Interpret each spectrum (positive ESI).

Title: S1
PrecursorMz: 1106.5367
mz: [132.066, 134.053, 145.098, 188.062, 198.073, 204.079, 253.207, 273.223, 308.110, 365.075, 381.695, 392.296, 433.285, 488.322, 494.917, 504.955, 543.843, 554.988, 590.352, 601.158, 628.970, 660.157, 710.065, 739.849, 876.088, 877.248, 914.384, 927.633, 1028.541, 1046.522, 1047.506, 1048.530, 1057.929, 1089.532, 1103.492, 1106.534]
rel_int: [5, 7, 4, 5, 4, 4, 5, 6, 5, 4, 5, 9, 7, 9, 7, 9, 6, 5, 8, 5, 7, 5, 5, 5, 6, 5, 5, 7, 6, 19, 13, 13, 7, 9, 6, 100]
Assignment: Ion formula probably C52H84NO24+. RT = 188 s.
Peak assignments: m/z 1106.534 C52H84NO24+ (precursor) | m/z 1048.530 C50H82NO22+ (loss of C2H2O2) | m/z 1047.506 C50H79O23+ (loss of C2H5NO) | m/z 1046.522 C50H80NO22+ (loss of C2H4O2) | m/z 1028.541 C51H82NO20+ (loss of CH2O4) | m/z 914.384 C39H64NO23+ | m/z 660.157 C23H34NO21+ | m/z 488.322 C25H46NO8+ | m/z 392.296 C27H38NO+ | m/z 273.223 C19H29O+ | m/z 204.079 C15H10N+ | m/z 132.066 C5H10NO3+

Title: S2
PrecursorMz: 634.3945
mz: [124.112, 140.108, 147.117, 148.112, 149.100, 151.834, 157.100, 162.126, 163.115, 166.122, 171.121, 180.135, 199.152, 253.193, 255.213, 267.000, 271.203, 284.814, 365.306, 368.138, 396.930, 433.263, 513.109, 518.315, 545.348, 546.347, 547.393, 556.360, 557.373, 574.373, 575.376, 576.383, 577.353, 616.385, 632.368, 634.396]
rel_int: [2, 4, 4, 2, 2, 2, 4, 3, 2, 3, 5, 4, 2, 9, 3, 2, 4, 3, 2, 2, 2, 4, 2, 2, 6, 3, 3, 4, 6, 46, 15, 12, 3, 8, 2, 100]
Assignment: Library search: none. Formula: undetermined. Mass differences fit H2O to 616.385, C2H4O2 to 574.373. By mass alone: 147.117 C11H15+, 140.108 C8H14NO+, 124.112 C8H14N+. RT = 204 s

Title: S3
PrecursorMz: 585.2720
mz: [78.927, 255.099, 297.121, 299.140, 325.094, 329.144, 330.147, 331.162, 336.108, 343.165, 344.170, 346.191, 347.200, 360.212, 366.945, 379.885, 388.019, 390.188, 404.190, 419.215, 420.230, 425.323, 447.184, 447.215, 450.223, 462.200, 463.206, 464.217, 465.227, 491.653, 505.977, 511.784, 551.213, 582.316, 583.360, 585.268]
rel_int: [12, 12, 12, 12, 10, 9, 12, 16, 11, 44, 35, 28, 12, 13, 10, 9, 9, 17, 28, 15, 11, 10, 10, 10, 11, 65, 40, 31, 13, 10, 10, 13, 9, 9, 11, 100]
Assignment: Ion formula probably C33H37N4O6+. Likely class: Tetrapyrroles and derivatives. RT = 248 s.
Peak assignments: m/z 585.268 C33H37N4O6+ (precursor) | m/z 464.217 C26H30N3O5+ | m/z 462.200 C26H28N3O5+ | m/z 390.188 C28H24NO+ | m/z 347.200 C24H27O2+ | m/z 346.191 C22H24N3O+ | m/z 343.165 C19H23N2O4+ | m/z 331.162 C13H23N4O6+ | m/z 329.144 C13H21N4O6+ | m/z 325.094 C16H13N4O4+ | m/z 299.140 C17H19N2O3+ | m/z 255.099 C11H15N2O5+

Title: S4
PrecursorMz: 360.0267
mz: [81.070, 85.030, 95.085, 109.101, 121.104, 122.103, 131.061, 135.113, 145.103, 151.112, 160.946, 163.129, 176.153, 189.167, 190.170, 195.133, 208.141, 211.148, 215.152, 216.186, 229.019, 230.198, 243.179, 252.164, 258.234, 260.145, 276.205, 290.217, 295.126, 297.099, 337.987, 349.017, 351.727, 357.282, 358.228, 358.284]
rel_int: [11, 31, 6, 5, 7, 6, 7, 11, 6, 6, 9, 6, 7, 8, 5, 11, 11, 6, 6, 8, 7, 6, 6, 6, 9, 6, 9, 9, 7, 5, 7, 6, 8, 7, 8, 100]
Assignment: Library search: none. Formula: undetermined. By mass alone: 85.030 C4H5O2+, 81.070 C6H9+. RT = 314 s

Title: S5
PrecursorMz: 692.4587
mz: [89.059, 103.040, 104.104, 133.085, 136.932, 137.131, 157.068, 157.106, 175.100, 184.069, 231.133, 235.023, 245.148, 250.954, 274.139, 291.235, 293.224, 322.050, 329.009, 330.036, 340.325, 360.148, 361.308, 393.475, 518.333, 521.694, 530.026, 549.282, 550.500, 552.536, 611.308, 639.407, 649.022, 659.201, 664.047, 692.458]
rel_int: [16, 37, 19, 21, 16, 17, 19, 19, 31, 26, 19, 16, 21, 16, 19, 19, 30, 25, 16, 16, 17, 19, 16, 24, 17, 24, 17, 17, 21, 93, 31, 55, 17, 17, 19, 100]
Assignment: Ion formula probably C35H66NO12+. This spectrum alone may not be enough to confirm it. RT = 376 s

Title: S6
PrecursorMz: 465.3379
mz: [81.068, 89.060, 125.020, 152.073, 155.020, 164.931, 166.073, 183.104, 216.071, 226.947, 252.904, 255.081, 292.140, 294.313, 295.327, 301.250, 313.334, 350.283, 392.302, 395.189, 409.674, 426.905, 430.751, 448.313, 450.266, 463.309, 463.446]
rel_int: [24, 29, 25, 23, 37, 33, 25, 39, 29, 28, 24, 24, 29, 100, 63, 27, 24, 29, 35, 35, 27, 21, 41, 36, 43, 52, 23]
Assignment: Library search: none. Formula: undetermined. Mass differences fit NH3 to 448.313. By mass alone: 89.060 C4H9O2+. Possible markers: 89.060 (polyethylene glycol unit). RT = 437 s

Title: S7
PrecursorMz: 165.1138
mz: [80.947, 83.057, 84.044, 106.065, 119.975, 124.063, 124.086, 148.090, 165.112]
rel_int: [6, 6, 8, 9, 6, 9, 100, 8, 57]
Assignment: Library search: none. Candidate ion formulas, none certain: C8H13N4+ (45% of fragment height). If C8H13N4+: fragments: 124.086 C6H10N3+, 106.065 C7H8N+. RT = 630 s

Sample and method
Species: Homo sapiens
Acquired on: impact
Preparation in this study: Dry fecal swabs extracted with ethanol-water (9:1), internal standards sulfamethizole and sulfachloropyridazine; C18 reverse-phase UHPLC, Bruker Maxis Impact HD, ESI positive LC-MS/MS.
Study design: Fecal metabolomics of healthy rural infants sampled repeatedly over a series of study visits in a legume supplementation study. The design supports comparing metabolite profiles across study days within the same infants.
Sample: material: feces; extract: ethanol-water (9:1); clinical group: healthy; method: C18 reverse phase, ESI positive, Maxis Impact HD; time: day 6
Title: Malawi Legume Study
Tags: Stool, metabolomics
